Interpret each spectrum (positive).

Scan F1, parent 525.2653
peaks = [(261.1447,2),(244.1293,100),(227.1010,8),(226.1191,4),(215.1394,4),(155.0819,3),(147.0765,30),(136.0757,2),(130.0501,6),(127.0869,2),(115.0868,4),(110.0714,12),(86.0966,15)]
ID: Tentative composition C23H37N6O8+. Confidence 0.77. RT = 116 s

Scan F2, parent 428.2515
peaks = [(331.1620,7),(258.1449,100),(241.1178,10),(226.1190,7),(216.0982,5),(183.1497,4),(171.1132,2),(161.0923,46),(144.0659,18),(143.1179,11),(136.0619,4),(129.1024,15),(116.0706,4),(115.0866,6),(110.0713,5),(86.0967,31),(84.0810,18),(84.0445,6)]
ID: Fragments with one fitting formula: 161.0923 C6H13N2O3+, 86.0967 C5H12N+, 84.0810 C5H10N+. Possible markers: 86.0967 (leucine or isoleucine immonium), 84.0810 (lysine or pipecolate immonium). Formula: undetermined. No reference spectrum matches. RT = 116 s

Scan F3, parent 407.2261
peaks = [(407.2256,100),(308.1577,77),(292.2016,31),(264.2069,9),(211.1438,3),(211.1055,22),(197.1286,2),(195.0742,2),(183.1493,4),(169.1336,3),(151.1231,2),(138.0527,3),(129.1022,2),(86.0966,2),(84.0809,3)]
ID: Tentative composition C18H32N4NaO5+. Confidence 0.51. RT = 117 s

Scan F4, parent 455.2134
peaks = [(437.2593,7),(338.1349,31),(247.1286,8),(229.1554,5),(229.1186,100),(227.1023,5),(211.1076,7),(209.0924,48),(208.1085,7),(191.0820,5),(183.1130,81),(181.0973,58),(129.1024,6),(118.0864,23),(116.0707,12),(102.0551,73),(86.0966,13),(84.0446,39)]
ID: Fragment formulas: 229.1186 C10H17N2O4+, 183.1130 C9H15N2O2+. Tentative composition C20H31N4O8+. Confidence 0.51. RT = 118 s.
Ranked candidates for C20H32N4O9 [M+H-H2O]+: CC(C)C(NC(=O)C(CCC(=O)O)NC(=O)C1CCCN1C(=O)C(N)CCC(=O)O)C(=O)O (in silico) (12%); none of these (88%)

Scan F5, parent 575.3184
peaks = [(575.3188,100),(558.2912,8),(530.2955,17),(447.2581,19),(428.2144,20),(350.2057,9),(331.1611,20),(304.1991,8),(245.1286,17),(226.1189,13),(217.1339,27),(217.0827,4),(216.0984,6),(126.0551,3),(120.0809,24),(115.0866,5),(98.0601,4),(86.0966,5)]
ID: Precursor loses NH3 to 558.2912. Ion C26H44N6NaO7+, likely [M+Na]+ of C26H44N6O7; structure open. This ion alone may not settle the call. Confidence 0.82. RT = 119 s

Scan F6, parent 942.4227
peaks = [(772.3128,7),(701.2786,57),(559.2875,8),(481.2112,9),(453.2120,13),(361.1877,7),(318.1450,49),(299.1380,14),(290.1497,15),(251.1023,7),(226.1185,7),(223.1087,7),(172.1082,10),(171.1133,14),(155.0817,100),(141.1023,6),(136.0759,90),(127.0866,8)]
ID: Fragments with one fitting formula: 171.1133 C8H15N2O2+, 155.0817 C7H11N2O2+, 136.0759 C8H10NO+. Possible markers: 136.0759 (tyrosine immonium). Formula: undetermined. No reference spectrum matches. RT = 120 s

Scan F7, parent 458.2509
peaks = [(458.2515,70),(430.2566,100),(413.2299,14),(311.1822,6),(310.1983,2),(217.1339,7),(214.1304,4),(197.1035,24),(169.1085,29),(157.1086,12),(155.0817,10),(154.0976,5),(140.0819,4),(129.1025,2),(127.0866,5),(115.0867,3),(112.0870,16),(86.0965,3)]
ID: Precursor loses CO to 430.2566, CH3NO to 413.2299. Tentative composition C22H32N7O4+. Class: Carboxylic acids and derivatives. Confidence 0.80. RT = 120 s.
Ranked candidates for C22H31N7O4 [M+H]+: N=C(N)NCCCC1NC(=O)CNC(=O)C2CCCN2C(=O)C(Cc2ccccc2)NC1=O (in silico) (8%); N=C(N)NCCCC1NC(=O)C(Cc2ccccc2)NC(=O)C2CCCN2C(=O)CNC1=O (in silico) (4%); none of these (88%)

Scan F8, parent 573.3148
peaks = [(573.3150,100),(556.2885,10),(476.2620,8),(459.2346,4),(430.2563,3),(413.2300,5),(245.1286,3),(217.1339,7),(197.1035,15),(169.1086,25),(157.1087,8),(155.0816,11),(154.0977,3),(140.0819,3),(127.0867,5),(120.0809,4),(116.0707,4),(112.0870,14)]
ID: Precursor loses NH3 to 556.2885. Tentatively NC(N)=NCCCC(N)C(=O)NCC(=O)N1CCCC1C(=O)NC(Cc1ccccc1)C(=O)N1CCCC1C(=O)O or a related isomer (C27H40N8O6, [M+H]+). Confidence 0.52. RT = 121 s.
Ranked candidates for C27H40N8O6 [M+H]+: NC(N)=NCCCC(N)C(=O)NCC(=O)N1CCCC1C(=O)NC(Cc1ccccc1)C(=O)N1CCCC1C(=O)O (14%); none of these (86%)

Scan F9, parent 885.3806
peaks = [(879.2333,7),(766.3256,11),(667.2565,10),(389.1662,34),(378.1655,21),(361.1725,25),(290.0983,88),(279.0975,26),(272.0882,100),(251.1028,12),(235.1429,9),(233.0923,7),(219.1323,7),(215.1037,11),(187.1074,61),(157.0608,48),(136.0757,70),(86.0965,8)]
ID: Fragments with one fitting formula: 157.0608 C6H9N2O3+, 136.0757 C8H10NO+, 86.0965 C5H12N+. Possible markers: 136.0757 (tyrosine immonium). Formula: undetermined. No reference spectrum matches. RT = 121 s

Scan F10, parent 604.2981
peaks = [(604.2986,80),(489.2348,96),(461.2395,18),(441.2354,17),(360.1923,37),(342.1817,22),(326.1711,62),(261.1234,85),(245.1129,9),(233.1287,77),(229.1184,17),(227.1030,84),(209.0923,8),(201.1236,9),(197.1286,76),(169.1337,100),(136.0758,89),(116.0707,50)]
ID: Peaks explained: 489.2348 C24H33N4O7+, 169.1337 C9H17N2O+, 136.0758 C8H10NO+. [M+H]+ of C29H41N5O9; probably beta-casochemotide-1, CC(C)C(NC(=O)C1CCCN1C(=O)C(N)Cc1ccc(O)cc1)C(=O)NC(CCC(=O)O)C(=O)N1CCCC1C(=O)O or a near isomer. Class: Polypeptides. Confidence 0.79. RT = 121 s.
Ranked candidates for C29H41N5O9 [M+H]+: beta-casochemotide-1, CC(C)C(NC(=O)C1CCCN1C(=O)C(N)Cc1ccc(O)cc1)C(=O)NC(CCC(=O)O)C(=O)N1CCCC1C(=O)O (79%); none of these (21%)

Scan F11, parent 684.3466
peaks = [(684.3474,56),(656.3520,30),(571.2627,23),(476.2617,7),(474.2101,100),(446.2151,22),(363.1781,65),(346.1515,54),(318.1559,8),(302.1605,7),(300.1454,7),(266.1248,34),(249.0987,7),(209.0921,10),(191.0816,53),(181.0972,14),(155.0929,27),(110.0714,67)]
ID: Precursor loses CO to 656.3520. Tentative composition C32H46N9O8+. Confidence 0.64. RT = 122 s

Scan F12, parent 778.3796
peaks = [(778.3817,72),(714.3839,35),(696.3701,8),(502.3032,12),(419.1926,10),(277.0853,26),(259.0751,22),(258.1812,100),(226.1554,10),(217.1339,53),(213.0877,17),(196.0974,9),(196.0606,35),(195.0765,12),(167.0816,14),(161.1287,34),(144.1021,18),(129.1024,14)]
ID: Fragments with one fitting formula: 161.1287 C7H17N2O2+, 144.1021 C7H14NO2+, 129.1024 C6H13N2O+. Formula: undetermined. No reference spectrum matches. RT = 122 s

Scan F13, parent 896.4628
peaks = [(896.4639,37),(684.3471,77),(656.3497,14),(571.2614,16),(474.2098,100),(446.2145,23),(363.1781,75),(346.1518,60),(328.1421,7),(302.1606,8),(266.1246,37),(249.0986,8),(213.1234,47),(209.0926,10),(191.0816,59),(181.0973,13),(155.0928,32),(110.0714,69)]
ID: Fragments with one fitting formula: 155.0928 C6H11N4O+, 110.0714 C5H8N3+. Possible markers: 110.0714 (histidine immonium). Formula: undetermined. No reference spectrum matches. RT = 122 s

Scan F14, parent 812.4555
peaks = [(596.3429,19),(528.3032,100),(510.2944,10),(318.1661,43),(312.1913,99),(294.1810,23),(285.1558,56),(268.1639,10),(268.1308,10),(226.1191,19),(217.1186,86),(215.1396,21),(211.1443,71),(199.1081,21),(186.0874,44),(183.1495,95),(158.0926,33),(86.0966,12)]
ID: Fragments with one fitting formula: 158.0926 C6H12N3O2+, 86.0966 C5H12N+. Formula: undetermined. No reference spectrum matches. RT = 124 s

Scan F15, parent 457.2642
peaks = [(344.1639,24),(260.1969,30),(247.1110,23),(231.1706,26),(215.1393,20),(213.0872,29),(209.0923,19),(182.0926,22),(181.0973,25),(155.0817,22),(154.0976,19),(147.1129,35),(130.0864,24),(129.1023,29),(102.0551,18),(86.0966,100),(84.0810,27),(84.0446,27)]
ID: Fragments with one fitting formula: 147.1129 C6H15N2O2+, 129.1023 C6H13N2O+, 86.0966 C5H12N+. Possible markers: 86.0966 (leucine or isoleucine immonium). Formula: undetermined. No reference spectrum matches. RT = 125 s

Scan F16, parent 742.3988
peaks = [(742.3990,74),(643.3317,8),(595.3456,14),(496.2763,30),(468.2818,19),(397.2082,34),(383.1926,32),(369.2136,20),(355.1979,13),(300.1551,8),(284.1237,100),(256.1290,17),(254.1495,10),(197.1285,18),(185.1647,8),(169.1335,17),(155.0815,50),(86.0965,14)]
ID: Tentatively CCC(C)C(NC(=O)C(CCC(=O)O)NC(=O)CNC(=O)C1CCCN1C(=O)C(N)C(C)C)C(=O)NC(C(=O)NC(CCC(=O)O)C(=O)O)C(C)C or a related isomer (C33H55N7O12, [M+H]+). Confidence 0.55. RT = 125 s.
Ranked candidates for C33H55N7O12 [M+H]+: CCC(C)C(NC(=O)C(CCC(=O)O)NC(=O)CNC(=O)C1CCCN1C(=O)C(N)C(C)C)C(=O)NC(C(=O)NC(CCC(=O)O)C(=O)O)C(C)C (55%); CC(C)CC(NC(=O)C(CCC(=O)O)NC(=O)CNC(=O)C1CCCN1C(=O)C(N)C(C)C)C(=O)NC(C(=O)NC(CCC(=O)O)C(=O)O)C(C)C (in silico) (3%); none of these (42%)

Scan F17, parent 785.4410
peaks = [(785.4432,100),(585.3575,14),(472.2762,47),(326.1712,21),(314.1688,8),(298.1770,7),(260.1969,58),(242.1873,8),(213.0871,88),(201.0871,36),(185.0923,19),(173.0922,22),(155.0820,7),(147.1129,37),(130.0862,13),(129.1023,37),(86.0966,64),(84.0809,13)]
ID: Fragments with one fitting formula: 147.1129 C6H15N2O2+, 129.1023 C6H13N2O+, 86.0966 C5H12N+. Possible markers: 86.0966 (leucine or isoleucine immonium). Formula: undetermined. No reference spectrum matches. RT = 126 s

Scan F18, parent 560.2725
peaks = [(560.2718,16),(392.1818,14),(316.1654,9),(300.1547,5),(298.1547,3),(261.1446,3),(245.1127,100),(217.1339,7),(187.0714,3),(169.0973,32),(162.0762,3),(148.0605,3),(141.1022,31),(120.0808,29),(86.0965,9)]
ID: [M+H]+ of C27H37N5O8; probably CC(N)C(=O)N1CCCC1C(=O)NC(Cc1ccccc1)C(=O)N1CCCC1C(=O)NC(CCC(=O)O)C(=O)O or a near isomer. Class: Polypeptides. Confidence 0.76. RT = 126 s.
Ranked candidates for C27H37N5O8 [M+H]+: CC(N)C(=O)N1CCCC1C(=O)NC(Cc1ccccc1)C(=O)N1CCCC1C(=O)NC(CCC(=O)O)C(=O)O (76%); none of these (24%)

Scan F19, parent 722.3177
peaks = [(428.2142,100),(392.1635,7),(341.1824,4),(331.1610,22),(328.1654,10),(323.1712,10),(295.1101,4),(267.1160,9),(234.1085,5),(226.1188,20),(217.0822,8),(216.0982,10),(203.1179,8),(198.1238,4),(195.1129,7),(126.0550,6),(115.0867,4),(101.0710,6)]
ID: Tentative composition C32H48N7O10S+. Confidence 0.67. RT = 127 s.
Ranked candidates for C32H47N7O10S [M+H]+: CS(=O)CCC(N)C(=O)NC(Cc1ccccc1)C(=O)N1CCCC1C(=O)N1CCCC1C(=O)NC(CCC(N)=O)C(=O)NC(CO)C(=O)O (in silico) (10%); none of these (90%)

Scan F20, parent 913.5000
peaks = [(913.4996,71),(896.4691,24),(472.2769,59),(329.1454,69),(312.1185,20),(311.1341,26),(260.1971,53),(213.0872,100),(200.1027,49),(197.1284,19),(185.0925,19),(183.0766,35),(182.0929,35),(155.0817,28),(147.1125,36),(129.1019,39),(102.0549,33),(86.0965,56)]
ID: Fragments with one fitting formula: 147.1125 C6H15N2O2+, 129.1019 C6H13N2O+, 86.0965 C5H12N+. Possible markers: 86.0965 (leucine or isoleucine immonium). Formula: undetermined. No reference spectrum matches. RT = 127 s

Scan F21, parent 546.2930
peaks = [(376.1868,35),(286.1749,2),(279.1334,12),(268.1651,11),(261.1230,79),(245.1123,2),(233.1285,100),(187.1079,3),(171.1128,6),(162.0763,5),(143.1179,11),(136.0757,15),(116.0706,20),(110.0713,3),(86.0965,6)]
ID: Tentatively CC(N)C(=O)NC(C(=O)N1CCCC1C(=O)NC(Cc1ccc(O)cc1)C(=O)N1CCCC1C(=O)O)C(C)C or a related isomer (C27H39N5O7, [M+H]+). Class: Polypeptides. Confidence 0.62. RT = 127 s.
Ranked candidates for C27H39N5O7 [M+H]+: CC(N)C(=O)NC(C(=O)N1CCCC1C(=O)NC(Cc1ccc(O)cc1)C(=O)N1CCCC1C(=O)O)C(C)C (62%); none of these (38%)

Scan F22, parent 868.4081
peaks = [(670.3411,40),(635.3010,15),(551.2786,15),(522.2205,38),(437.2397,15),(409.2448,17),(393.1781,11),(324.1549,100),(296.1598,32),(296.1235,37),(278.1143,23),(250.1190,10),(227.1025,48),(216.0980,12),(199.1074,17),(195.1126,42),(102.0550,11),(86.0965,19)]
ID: Fragment formulas: 324.1549 C15H22N3O5+, 227.1025 C10H15N2O4+. Ion C37H58N9O15+, likely [M+H]+ of C37H57N9O15; structure open. Confidence 0.81. RT = 128 s

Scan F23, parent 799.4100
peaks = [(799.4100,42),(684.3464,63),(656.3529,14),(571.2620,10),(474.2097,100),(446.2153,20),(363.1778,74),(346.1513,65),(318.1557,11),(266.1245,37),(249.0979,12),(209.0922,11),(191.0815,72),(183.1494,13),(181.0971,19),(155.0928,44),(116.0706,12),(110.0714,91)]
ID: Fragments with one fitting formula: 155.0928 C6H11N4O+, 116.0706 C5H10NO2+, 110.0714 C5H8N3+. Possible markers: 110.0714 (histidine immonium). Formula: undetermined. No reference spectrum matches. RT = 128 s

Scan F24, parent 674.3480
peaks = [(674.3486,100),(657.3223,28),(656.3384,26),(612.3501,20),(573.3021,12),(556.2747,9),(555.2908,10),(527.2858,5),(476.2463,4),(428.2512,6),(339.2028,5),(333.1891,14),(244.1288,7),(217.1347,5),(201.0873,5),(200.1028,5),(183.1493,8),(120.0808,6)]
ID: Precursor loses NH3 to 657.3223, H2O to 656.3384. Ion C32H48N7O9+, likely [M+H]+ of C32H47N7O9; structure open. A better scan would help confirm this. Confidence 0.74. RT = 128 s

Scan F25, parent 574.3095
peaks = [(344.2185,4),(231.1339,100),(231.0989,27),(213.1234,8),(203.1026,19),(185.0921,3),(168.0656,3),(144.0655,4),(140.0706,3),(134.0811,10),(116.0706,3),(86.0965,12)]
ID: Fragments with one fitting formula: 134.0811 C5H12NO3+, 86.0965 C5H12N+. Formula candidates: C28H45N3NaO8+, score 0.15. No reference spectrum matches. RT = 129 s

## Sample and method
Organism or sample type: Bacillus subtilis
Mass spectrometer: Q-Exactive
Study design: LC-MS/MS data from Bacillus subtilis cultures used as test data for an MZmine and GNPS tutorial. The design compares a wild type with a surfactin (srf) knockout and a post-interaction sample.
Genotype: wild type
Project: SystemWide MS course MZmine-GNPS tutorial Test Data
MassIVE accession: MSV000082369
